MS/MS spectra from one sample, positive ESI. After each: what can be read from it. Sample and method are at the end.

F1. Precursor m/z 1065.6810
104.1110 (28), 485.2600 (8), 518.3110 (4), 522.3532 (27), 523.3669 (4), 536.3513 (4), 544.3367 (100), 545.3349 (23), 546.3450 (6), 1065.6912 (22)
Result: Ion formula C52H104N2NaO14P2+; adduct and structure open. Much of the strong signal is not assigned to this ion. Retention time: 6.7 min.

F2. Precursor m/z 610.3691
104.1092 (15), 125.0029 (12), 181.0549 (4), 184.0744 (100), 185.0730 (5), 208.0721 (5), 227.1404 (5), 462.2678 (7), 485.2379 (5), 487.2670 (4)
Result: Ion C29H57NO10P+, likely [M+H]+ of C29H56NO10P; structure open. Confidence 0.84. Retention time: 6.8 min.

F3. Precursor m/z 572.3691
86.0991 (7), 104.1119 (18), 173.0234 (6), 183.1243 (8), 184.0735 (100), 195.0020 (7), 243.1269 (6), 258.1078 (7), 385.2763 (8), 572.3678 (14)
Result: Tentatively the lipid LPC 22:4 (C30H54NO7P, [M+H]+). Confidence 0.66. Retention time: 6.8 min.

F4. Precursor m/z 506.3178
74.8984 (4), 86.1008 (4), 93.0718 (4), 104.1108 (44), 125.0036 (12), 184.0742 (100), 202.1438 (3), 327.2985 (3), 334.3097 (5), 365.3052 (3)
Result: Ion C25H49NO7P+, likely [M+H]+ of C25H48NO7P; structure open. Confidence 0.97. Retention time: 6.9 min.

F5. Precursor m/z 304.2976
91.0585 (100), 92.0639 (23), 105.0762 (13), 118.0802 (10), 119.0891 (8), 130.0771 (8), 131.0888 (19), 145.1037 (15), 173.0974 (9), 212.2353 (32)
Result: Ion formula C21H38N+; adduct and structure open. Much of the strong signal is not assigned to this ion. Retention time: 6.9 min.

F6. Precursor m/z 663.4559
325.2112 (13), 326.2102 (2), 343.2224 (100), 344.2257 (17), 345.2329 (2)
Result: Ion formula C40H64NaO6+; adduct and structure open. This scan alone may not settle the call. Confidence 0.92. Retention time: 7.0 min.

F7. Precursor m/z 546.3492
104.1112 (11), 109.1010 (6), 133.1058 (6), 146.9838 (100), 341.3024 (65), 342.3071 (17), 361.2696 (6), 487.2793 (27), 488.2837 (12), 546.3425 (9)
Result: Losses from the precursor: C3H9N to 487.2793. Ion C26H54NNaO7P+, likely [M+Na]+ of C26H54NO7P; structure open. Confidence 0.95. Retention time: 7.1 min.

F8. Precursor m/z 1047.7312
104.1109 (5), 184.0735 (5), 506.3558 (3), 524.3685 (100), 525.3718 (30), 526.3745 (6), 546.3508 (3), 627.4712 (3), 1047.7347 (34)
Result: Ion formula C52H109N2O14P2+; adduct and structure open. Much of the strong signal is not assigned to this ion. Retention time: 7.2 min.

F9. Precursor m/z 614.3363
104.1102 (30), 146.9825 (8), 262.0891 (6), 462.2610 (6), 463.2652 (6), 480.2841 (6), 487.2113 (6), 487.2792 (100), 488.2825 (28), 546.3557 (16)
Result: Ion formula probably C29H54NNaO9P+. Another ion of the same compound would help confirm this. Confidence 0.51. Retention time: 7.2 min.

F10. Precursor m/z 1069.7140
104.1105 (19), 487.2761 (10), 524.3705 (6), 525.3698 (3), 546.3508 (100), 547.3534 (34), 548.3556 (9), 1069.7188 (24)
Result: Ion formula C52H108N2NaO14P2+; adduct and structure open. Another ion of the same compound would help confirm this. Much of the strong signal is not assigned to this ion. Retention time: 7.2 min.

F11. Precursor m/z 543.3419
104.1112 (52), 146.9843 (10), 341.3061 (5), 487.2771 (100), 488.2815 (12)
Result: Tentatively the lipid LPS 18:0 (C24H48NO9P, [M+NH4]+). Another ion of the same compound would help confirm this. Confidence 0.60. Retention time: 7.3 min.

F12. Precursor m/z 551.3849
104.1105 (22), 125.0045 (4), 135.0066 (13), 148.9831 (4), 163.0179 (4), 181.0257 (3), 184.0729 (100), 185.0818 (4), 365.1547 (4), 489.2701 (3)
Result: Likely the lipid LPC 20:1 (C28H56NO7P, [M+H]+). What was isolated is the M+1 isotope of that ion. Confidence 0.76. Retention time: 7.3 min.

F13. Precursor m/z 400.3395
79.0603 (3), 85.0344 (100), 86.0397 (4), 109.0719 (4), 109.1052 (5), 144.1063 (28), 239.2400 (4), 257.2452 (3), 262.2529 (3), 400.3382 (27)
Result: Ion formula probably C23H46NO4+. Much of the strong signal is not assigned to this ion. Retention time: 7.4 min.

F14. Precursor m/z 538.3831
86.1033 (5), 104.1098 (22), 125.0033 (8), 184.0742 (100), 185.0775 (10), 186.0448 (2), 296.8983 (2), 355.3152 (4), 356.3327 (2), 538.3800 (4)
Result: Tentatively the lipid LPC 19:0 (C27H56NO7P, [M+H]+). Confidence 0.54. Retention time: 7.6 min.

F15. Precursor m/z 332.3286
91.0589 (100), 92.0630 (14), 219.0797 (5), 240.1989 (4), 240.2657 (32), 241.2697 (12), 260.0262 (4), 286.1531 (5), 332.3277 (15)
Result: Ion formula C23H42N+; adduct and structure open. This scan alone may not settle the call. Much of the strong signal is not assigned to this ion. Retention time: 7.8 min.

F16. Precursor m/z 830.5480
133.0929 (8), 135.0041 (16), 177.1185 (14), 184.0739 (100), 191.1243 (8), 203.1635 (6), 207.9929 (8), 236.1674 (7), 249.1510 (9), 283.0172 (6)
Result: Ion formula probably C44H81NO11P+. Class: Glycerophospholipids. Confidence 0.76. Retention time: 8.6 min.

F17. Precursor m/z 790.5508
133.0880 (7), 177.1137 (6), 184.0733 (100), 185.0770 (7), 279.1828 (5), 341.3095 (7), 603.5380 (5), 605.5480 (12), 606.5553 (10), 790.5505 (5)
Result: Ion formula probably C42H81NO10P+. Class: Glycerophospholipids. Confidence 0.56. Retention time: 8.6 min.

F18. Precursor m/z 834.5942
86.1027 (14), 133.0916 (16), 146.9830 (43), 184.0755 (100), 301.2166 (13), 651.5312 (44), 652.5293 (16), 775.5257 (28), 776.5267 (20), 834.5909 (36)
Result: Losses from the precursor: C3H9N to 775.5257. Likely the lipid PC 40:6 (C48H84NO8P, [M+H]+). Confidence 0.83. Retention time: 8.7 min.

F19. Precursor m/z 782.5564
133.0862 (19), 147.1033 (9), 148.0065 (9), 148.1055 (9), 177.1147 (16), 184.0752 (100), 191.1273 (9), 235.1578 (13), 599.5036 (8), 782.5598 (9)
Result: Ion formula probably C42H82NNaO8P+. This scan alone may not settle the call. Confidence 0.68. Retention time: 8.8 min.

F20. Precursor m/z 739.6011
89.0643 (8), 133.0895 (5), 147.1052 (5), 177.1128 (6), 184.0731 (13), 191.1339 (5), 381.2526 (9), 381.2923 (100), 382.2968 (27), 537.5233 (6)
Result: Ion formula C42H84NaO8+; adduct and structure open. This scan alone may not settle the call. Much of the strong signal is not assigned to this ion. Retention time: 8.9 min.

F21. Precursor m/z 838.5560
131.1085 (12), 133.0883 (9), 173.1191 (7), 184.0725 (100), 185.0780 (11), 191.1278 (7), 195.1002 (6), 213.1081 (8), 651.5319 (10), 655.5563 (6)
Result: Ion formula probably C46H81NO10P+. Confidence 0.80. Retention time: 9.0 min.

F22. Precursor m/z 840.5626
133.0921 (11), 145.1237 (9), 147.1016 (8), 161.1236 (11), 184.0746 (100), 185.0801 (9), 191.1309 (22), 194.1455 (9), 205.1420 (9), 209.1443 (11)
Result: Fragments with one fitting formula: 145.1237 C8H17O2+. No formula scored well. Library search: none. Retention time: 9.1 min.

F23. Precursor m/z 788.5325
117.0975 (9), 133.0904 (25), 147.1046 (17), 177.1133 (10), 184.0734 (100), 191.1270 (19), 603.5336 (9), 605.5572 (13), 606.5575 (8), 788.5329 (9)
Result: Ion C42H79NO10P+, likely [M+H]+ of C42H78NO10P; structure open. Class: Glycerophospholipids. This scan alone may not settle the call. Confidence 0.90. Retention time: 9.4 min.

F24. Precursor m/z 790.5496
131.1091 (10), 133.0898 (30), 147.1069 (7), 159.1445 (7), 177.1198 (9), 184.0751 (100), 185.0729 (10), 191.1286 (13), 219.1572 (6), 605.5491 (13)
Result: Ion formula probably C42H81NO10P+. This scan alone may not settle the call. Confidence 0.76. Retention time: 9.5 min.

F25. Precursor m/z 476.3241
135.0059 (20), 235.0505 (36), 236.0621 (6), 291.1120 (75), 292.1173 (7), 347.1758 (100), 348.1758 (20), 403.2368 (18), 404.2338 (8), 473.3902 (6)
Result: Ion formula probably C28H47NO3P+. This scan alone may not settle the call. Confidence 0.70. Retention time: 9.7 min.
Chance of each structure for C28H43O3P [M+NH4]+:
  bis(2,4-ditert-butylphenyl) hydrogen phosphite, CC(C)(C)c1ccc(OP(O)Oc2ccc(C(C)(C)C)cc2C(C)(C)C)c(C(C)(C)C)c1: 28%
  not listed: 72%

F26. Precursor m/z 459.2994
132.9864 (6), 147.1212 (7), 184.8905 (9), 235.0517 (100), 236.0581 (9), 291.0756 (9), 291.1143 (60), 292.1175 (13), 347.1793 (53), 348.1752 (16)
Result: Ion C28H44O3P+, likely [M+H]+ of C28H43O3P; structure open. Confidence 0.90. Retention time: 9.7 min.
Chance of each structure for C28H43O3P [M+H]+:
  bis(2,4-ditert-butylphenyl) hydrogen phosphite, CC(C)(C)c1ccc(OP(O)Oc2ccc(C(C)(C)C)cc2C(C)(C)C)c(C(C)(C)C)c1: 49%
  bis(3,5-ditert-butylphenyl) hydrogen phosphite, CC(C)(C)c1cc(OP(O)Oc2cc(C(C)(C)C)cc(C(C)(C)C)c2)cc(C(C)(C)C)c1: 3%
  bis(3,4-ditert-butylphenyl) hydrogen phosphite, CC(C)(C)c1ccc(OP(O)Oc2ccc(C(C)(C)C)c(C(C)(C)C)c2)cc1C(C)(C)C: 3%
  not listed: 45%

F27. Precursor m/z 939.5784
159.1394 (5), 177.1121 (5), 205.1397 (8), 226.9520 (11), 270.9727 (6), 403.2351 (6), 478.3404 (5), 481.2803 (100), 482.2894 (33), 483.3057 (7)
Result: Ion C56H86NaO6P2+, likely [2M+Na]+ of C28H43O3P; structure open. Another ion of the same compound would help confirm this. Confidence 0.75. Retention time: 9.7 min.

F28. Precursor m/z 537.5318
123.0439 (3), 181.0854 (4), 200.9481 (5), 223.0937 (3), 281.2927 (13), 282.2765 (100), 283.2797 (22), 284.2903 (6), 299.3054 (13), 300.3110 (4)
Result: Ion formula C34H69N2O2+; adduct and structure open. This scan alone may not settle the call. Retention time: 10.1 min.

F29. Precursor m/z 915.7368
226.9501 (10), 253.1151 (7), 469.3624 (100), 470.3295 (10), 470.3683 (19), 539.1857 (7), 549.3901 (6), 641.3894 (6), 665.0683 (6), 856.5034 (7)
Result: Ion formula probably C58H100NaO6+. Confidence 0.68. Retention time: 10.5 min.

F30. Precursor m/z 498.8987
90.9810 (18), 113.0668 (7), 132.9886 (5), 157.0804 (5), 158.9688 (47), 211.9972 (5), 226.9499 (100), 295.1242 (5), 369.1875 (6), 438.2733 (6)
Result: Likely inorganic or metal-containing ion. Confidence 0.80. Retention time: 11.3 min.

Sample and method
Source: Mus musculus
Mass spectrometer: maXis 4G
This injection: material: blood; extract: methanol-water (7:3); treatment: taurocholic acid gavage
Project: Bile acids gavage experiment
Repository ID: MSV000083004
